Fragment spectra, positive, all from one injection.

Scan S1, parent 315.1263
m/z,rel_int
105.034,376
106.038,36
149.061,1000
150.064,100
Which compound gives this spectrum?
Likely Diethylene glycol dibenzoate, O=C(OCCOCCOC(=O)c1ccccc1)c1ccccc1 or a close isomer (C18H18O5, [M+H]+). RT = 259 s.
Peak formulas, by exact mass: 149.061: C9H9O2+ | 105.034: C7H5O+
Ranked candidates for C18H18O5 [M+H]+: Diethylene glycol dibenzoate, O=C(OCCOCCOC(=O)c1ccccc1)c1ccccc1 0.48 | other 0.52

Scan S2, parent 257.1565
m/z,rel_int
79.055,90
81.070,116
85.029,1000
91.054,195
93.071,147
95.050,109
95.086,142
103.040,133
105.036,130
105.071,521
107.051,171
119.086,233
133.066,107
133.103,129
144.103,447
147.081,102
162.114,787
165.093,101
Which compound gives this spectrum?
Ion formula C17H21O2+; adduct and structure open. A better scan would help confirm this. RT = 279 s.
Peak formulas, by exact mass: 165.093: C10H13O2+ (C7H8 lost) | 147.081: C10H11O+ | 133.103: C10H13+ | 133.066: C9H9O+ | 119.086: C9H11+ | 107.051: C7H7O+ | 105.071: C8H9+ | 105.036: C7H5O+ | 95.086: C7H11+ | 95.050: C6H7O+ | 93.071: C7H9+ | 91.054: C7H7+ | 85.029: C4H5O2+ | 81.070: C6H9+ | 79.055: C6H7+

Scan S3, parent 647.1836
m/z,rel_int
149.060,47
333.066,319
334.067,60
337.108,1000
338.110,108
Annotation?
Tentative formulas, best first: C27H35O18+ (100% of fragment height). RT = 235 s

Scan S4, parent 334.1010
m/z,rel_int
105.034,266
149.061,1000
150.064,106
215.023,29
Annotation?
Unassigned. RT = 325 s

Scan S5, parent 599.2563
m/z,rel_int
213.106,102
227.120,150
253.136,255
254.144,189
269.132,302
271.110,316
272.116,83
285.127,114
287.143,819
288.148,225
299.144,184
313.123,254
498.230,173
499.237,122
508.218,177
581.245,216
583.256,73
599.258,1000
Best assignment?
Ion formula probably C33H35N4O7+. A better scan would help confirm this. RT = 320 s.
Peak formulas, by exact mass: 599.258: C33H35N4O7+ precursor | 581.245: C33H33N4O6+ (H2O lost) | 508.218: C32H30NO5+ (CH5N3O2 lost) | 499.237: C29H31N4O4+ | 253.136: C16H17N2O+ | 227.120: C14H15N2O+
Ranked candidates for C33H34N4O7 [M+H]+: C=CC1=C(C)C(=Cc2[nH]c(C(=O)c3[nH]c(C=C4NC(=O)C(C)=C4C=C)c(C)c3CCC(=O)O)c(CCC(=O)O)c2C)NC1=O 0.28 | other 0.72

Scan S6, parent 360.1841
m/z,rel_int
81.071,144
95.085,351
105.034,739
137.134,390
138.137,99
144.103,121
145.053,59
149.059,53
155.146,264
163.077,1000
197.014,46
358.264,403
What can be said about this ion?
Ion formula probably C20H26NO5+. RT = 282 s.
Peak formulas, by exact mass: 163.077: C10H11O2+ | 149.059: C9H9O2+ | 137.134: C10H17+ | 105.034: C7H5O+ | 95.085: C7H11+ | 81.071: C6H9+
Ranked candidates for C20H22O5 [M+NH4]+: Di(propylene glycol) dibenzoate, CC(COCC(C)OC(=O)c1ccccc1)OC(=O)c1ccccc1 0.29 | 2-(2-benzoyloxypropoxy)propyl benzoate, CC(COC(=O)c1ccccc1)OCC(C)OC(=O)c1ccccc1 0.13 | 3-(3-benzoyloxypropoxy)propyl benzoate, O=C(OCCCOCCCOC(=O)c1ccccc1)c1ccccc1 0.08 | 2-(1-benzoyloxypropan-2-yloxy)propyl benzoate, CC(COC(=O)c1ccccc1)OC(C)COC(=O)c1ccccc1 0.07 | other 0.43

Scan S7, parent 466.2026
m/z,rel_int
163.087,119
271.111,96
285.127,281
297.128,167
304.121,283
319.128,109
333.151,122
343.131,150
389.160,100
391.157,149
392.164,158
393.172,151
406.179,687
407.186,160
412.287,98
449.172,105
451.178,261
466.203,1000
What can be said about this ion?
Ion formula probably C25H28N3O6+. A better scan would help confirm this. RT = 277 s.
Peak formulas, by exact mass: 466.203: C25H28N3O6+ precursor | 449.172: C25H25N2O6+ (NH3 lost) | 406.179: C23H24N3O4+ (C2H4O2 lost) | 393.172: C24H25O5+ (CH3N3O lost) | 392.164: C22H22N3O4+ (C3H6O2 lost) | 391.157: C24H23O5+ (CH5N3O lost) | 333.151: C22H21O3+ | 304.121: C16H18NO5+ | 163.087: C9H11N2O+
Ranked candidates for C25H27N3O6 [M+H]+: C=CC1=C(C)C(=Cc2[nH]c(C=C3NC(=O)C(C)=C3CCC(=O)O)c(CCC(=O)O)c2C)NC1=O 0.19 | Uroerythrin, C=CC1=C(C)C(=O)N=C1C=c1[nH]c(=Cc2[nH]c(O)c(C)c2CCC(=O)O)c(CCC(=O)O)c1C 0.18 | other 0.63

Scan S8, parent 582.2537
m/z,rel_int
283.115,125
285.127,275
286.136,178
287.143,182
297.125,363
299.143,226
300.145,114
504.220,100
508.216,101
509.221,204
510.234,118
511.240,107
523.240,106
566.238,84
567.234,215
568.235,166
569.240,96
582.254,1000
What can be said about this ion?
Tentative formulas, best first: C35H36NO7+ (100% of fragment height). RT = 309 s

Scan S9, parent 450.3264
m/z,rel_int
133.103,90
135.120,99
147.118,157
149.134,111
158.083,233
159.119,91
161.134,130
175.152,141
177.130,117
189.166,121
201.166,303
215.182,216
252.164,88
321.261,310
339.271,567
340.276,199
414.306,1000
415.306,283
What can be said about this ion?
Likely Glycoursodeoxycholic acid, CC(CCC(=O)NCC(=O)O)C1CCC2C3C(O)CC4CC(O)CCC4(C)C3CCC12C (C26H43NO5, [M+H]+). Likely class: Steroids and steroid derivatives. RT = 318 s.
Peak formulas, by exact mass: 414.306: C26H40NO3+ (2 H2O lost) | 339.271: C24H35O+ | 321.261: C24H33+ | 252.164: C14H22NO3+ | 215.182: C16H23+ | 201.166: C15H21+ | 189.166: C14H21+ | 177.130: C12H17O+ | 161.134: C12H17+ | 159.119: C12H15+ | 158.083: C7H12NO3+ (*C(C)CCC(=O)NCC(=O)O) | 149.134: C11H17+ | 147.118: C11H15+ | 133.103: C10H13+
Ranked candidates for C26H43NO5 [M+H]+: Glycoursodeoxycholic acid, CC(CCC(=O)NCC(=O)O)C1CCC2C3C(O)CC4CC(O)CCC4(C)C3CCC12C 0.83 | glycodeoxycholic acid, CC(CCC(=O)NCC(=O)O)C1CCC2C3CCC4CC(O)CCC4(C)C3CC(O)C12C 0.03 | other 0.14

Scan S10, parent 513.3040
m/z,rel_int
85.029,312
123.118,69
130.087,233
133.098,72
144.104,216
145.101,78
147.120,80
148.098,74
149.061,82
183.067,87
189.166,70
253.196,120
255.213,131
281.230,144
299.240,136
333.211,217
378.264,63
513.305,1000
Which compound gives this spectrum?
Ion formula probably C26H45N2O6S+. RT = 280 s.
Peak formulas, by exact mass: 513.305: C26H45N2O6S+ precursor | 378.264: C22H36NO4+ | 253.196: C19H25+ | 183.067: C9H11O4+ | 149.061: C9H9O2+ | 148.098: C6H14NO3+ | 147.120: C8H19S+ | 145.101: C11H13+ | 144.104: C7H14NO2+ | 133.098: C5H13N2O2+ | 130.087: C6H12NO2+ | 123.118: C9H15+ | 85.029: C4H5O2+
Ranked candidates for C26H44N2O6S [M+H]+: CCCCCCCC=CC=CC=CC(CC(=O)OC(CC(=O)[O-])C[N+](C)(C)C)SCC(N)C(=O)O (in silico) 0.15 | other 0.85

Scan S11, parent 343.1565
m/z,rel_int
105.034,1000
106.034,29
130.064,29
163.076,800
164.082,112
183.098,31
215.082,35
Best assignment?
Tentatively Di(propylene glycol) dibenzoate, CC(COCC(C)OC(=O)c1ccccc1)OC(=O)c1ccccc1 (C20H22O5, [M+H]+). RT = 239 s.
Peak formulas, by exact mass: 163.076: C10H11O2+ | 105.034: C7H5O+
Ranked candidates for C20H22O5 [M+H]+: Di(propylene glycol) dibenzoate, CC(COCC(C)OC(=O)c1ccccc1)OC(=O)c1ccccc1 0.60 | 2-(2-benzoyloxypropoxy)propyl benzoate, CC(COC(=O)c1ccccc1)OCC(C)OC(=O)c1ccccc1 0.11 | 3-(3-benzoyloxypropoxy)propyl benzoate, O=C(OCCCOCCCOC(=O)c1ccccc1)c1ccccc1 0.10 | 2-(1-benzoyloxypropan-2-yloxy)propyl benzoate, CC(COC(=O)c1ccccc1)OC(C)COC(=O)c1ccccc1 0.09 | other 0.10

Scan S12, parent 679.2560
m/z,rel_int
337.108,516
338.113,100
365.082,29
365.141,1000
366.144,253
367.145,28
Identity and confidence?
Tentative formulas, best first: C40H39O10+ (97% of fragment height); C33H43O15+ (100% of fragment height). RT = 297 s

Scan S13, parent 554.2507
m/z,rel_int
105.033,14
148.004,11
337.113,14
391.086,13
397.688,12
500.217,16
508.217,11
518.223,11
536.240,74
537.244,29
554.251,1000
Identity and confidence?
Neutral losses: H2O to 536.240, 3 H2O to 500.217. Tentative formulas, best first: C34H37NO4P+ (92% of fragment height). RT = 266 s

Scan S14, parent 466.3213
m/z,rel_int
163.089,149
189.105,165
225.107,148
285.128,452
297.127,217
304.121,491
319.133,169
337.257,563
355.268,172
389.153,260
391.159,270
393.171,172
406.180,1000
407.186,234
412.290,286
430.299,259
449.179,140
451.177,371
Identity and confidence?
Ion formula probably C26H44NO6+. A better scan would help confirm this. Much of the strong signal is not assigned to this ion. RT = 276 s

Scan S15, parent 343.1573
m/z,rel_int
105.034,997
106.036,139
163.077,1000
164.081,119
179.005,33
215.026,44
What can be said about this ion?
Tentatively Di(propylene glycol) dibenzoate, CC(COCC(C)OC(=O)c1ccccc1)OC(=O)c1ccccc1 (C20H22O5, [M+H]+). Likely class: Benzene and substituted derivatives. RT = 271 s.
Peak formulas, by exact mass: 163.077: C10H11O2+ | 105.034: C7H5O+
Ranked candidates for C20H22O5 [M+H]+: Di(propylene glycol) dibenzoate, CC(COCC(C)OC(=O)c1ccccc1)OC(=O)c1ccccc1 0.61 | 2-(2-benzoyloxypropoxy)propyl benzoate, CC(COC(=O)c1ccccc1)OCC(C)OC(=O)c1ccccc1 0.11 | 3-(3-benzoyloxypropoxy)propyl benzoate, O=C(OCCCOCCCOC(=O)c1ccccc1)c1ccccc1 0.10 | 2-(1-benzoyloxypropan-2-yloxy)propyl benzoate, CC(COC(=O)c1ccccc1)OC(C)COC(=O)c1ccccc1 0.09 | other 0.09

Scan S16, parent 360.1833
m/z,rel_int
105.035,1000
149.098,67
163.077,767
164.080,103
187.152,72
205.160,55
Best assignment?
Tentatively Di(propylene glycol) dibenzoate, CC(COCC(C)OC(=O)c1ccccc1)OC(=O)c1ccccc1 (C20H22O5, [M+NH4]+). Likely class: Benzene and substituted derivatives. RT = 240 s.
Peak formulas, by exact mass: 205.160: C14H21O+ | 163.077: C10H11O2+ | 149.098: C10H13O+ | 105.035: C7H5O+
Ranked candidates for C20H22O5 [M+NH4]+: Di(propylene glycol) dibenzoate, CC(COCC(C)OC(=O)c1ccccc1)OC(=O)c1ccccc1 0.62 | 2-(2-benzoyloxypropoxy)propyl benzoate, CC(COC(=O)c1ccccc1)OCC(C)OC(=O)c1ccccc1 0.14 | 2-(1-benzoyloxypropan-2-yloxy)propyl benzoate, CC(COC(=O)c1ccccc1)OC(C)COC(=O)c1ccccc1 0.06 | 3-(3-benzoyloxypropoxy)propyl benzoate, O=C(OCCCOCCCOC(=O)c1ccccc1)c1ccccc1 0.04 | other 0.14

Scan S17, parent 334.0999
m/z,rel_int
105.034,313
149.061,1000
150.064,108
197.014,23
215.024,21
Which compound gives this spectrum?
No annotation. RT = 254 s

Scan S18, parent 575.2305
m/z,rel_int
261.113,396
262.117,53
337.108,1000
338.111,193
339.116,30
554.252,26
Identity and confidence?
Ion formula probably C31H36NaO9+. RT = 273 s

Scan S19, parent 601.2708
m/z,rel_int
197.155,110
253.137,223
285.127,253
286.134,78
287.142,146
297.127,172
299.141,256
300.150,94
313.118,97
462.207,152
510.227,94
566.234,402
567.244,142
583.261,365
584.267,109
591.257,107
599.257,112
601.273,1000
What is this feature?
Ion C33H37N4O7+, likely [M+H]+ of C33H36N4O7; structure open. A better scan would help confirm this. RT = 310 s.
Peak formulas, by exact mass: 601.273: C33H37N4O7+ precursor | 583.261: C33H35N4O6+ (H2O lost) | 566.234: C33H32N3O6+ (H2O + NH3 lost) | 300.150: C20H18N3+ | 286.134: C19H16N3+ | 253.137: C16H17N2O+ | 197.155: C12H21O2+

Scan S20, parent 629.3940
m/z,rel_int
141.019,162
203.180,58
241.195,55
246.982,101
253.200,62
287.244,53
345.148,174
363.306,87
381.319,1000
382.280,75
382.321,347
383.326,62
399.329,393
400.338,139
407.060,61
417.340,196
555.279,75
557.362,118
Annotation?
Ion C33H57O11+, likely [M+H]+ of C33H56O11; structure open. RT = 299 s.
Peak formulas, by exact mass: 417.340: C27H45O3+ | 399.329: C27H43O2+ | 345.148: C23H21O3+ | 241.195: C18H25+ | 203.180: C15H23+ | 141.019: C6H5O4+

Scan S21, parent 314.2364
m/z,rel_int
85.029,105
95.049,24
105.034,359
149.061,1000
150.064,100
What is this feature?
Ion formula probably C17H32NO4+. A better scan would help confirm this. RT = 281 s.
Peak formulas, by exact mass: 149.061: C9H9O2+ | 105.034: C7H5O+ | 85.029: C4H5O2+

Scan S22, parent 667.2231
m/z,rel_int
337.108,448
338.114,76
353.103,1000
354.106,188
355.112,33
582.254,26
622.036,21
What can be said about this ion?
Tentative formulas, best first: C31H39O16+ (90% of fragment height); C38H35O11+ (90% of fragment height). RT = 309 s

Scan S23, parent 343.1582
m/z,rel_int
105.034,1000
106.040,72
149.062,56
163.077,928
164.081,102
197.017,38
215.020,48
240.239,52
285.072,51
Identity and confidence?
Tentatively Di(propylene glycol) dibenzoate, CC(COCC(C)OC(=O)c1ccccc1)OC(=O)c1ccccc1 (C20H22O5, [M+H]+). Likely class: Benzene and substituted derivatives. RT = 316 s.
Peak formulas, by exact mass: 163.077: C10H11O2+ | 149.062: C9H9O2+ | 105.034: C7H5O+
Ranked candidates for C20H22O5 [M+H]+: Di(propylene glycol) dibenzoate, CC(COCC(C)OC(=O)c1ccccc1)OC(=O)c1ccccc1 0.60 | 2-(2-benzoyloxypropoxy)propyl benzoate, CC(COC(=O)c1ccccc1)OCC(C)OC(=O)c1ccccc1 0.11 | 3-(3-benzoyloxypropoxy)propyl benzoate, O=C(OCCCOCCCOC(=O)c1ccccc1)c1ccccc1 0.10 | 2-(1-benzoyloxypropan-2-yloxy)propyl benzoate, CC(COC(=O)c1ccccc1)OC(C)COC(=O)c1ccccc1 0.09 | other 0.10

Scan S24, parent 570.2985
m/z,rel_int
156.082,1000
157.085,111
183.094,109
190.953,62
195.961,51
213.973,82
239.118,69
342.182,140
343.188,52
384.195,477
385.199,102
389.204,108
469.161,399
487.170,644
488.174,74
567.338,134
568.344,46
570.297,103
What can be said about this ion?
Ion formula probably C29H40N5O7+. Likely class: Carboxylic acids and derivatives. RT = 244 s.
Peak formulas, by exact mass: 570.297: C29H40N5O7+ precursor | 239.118: C15H15N2O+ | 183.094: C12H11N2+ | 156.082: C11H10N+

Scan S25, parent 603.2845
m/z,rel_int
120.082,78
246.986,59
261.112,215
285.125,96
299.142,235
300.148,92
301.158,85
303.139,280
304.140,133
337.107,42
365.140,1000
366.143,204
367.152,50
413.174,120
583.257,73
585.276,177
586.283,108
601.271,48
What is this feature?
Neutral losses: H2O to 585.276. Tentative formulas, best first: C33H39N4O7+ (97% of fragment height). RT = 273 s

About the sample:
Sample origin: Homo sapiens
Mass spectrometer: maXis
Preparation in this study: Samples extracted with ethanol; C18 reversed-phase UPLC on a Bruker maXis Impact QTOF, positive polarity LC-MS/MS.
Clinical group: healthy late preterm infant
Material: feces
Method: C18 RP-UPLC maXis Impact positive mode
Repository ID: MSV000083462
